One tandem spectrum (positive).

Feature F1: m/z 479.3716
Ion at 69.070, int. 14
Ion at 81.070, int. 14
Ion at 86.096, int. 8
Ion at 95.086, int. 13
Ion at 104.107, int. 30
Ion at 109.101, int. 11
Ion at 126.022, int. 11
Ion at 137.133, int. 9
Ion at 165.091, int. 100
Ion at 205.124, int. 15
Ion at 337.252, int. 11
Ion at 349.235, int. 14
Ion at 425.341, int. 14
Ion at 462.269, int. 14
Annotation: Tentatively Cc1c(C)c2c(c(C)c1O)CCC(C)(CCCC(C)CCCC(C)(O)CCC(O)C(C)(C)O)O2 or a related isomer (C29H50O5, [M+H]+). (p = 0.51). Elutes at 6.5 min.
Fragment ions: 69.070 C5H9+; 81.070 C6H9+; 95.086 C7H11+; 109.101 C8H13+; 137.133 C10H17+; 165.091 C10H13O2+; 425.341 C29H45O2+
Chance of each structure for C29H50O5 [M+H]+: Cc1c(C)c2c(c(C)c1O)CCC(C)(CCCC(C)CCCC(C)(O)CCC(O)C(C)(C)O)O2: 30%; Cc1c(C)c2c(c(C)c1O)CCC(C)(CCCC(CO)CCCC(CO)CCCC(C)CO)O2: 11%; CCC(O)C(O)CCC(C)(O)CCCC(C)CCCC1(C)CCc2c(C)c(O)c(C)c(C)c2O1: 7%; other: 52%

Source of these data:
Organism: Mus musculus
MS platform: Q Exactive
Preparation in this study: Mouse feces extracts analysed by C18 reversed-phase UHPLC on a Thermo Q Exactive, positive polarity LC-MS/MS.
Run details: material: feces; medium: high-fat diet
Title: SEED - Fpr1
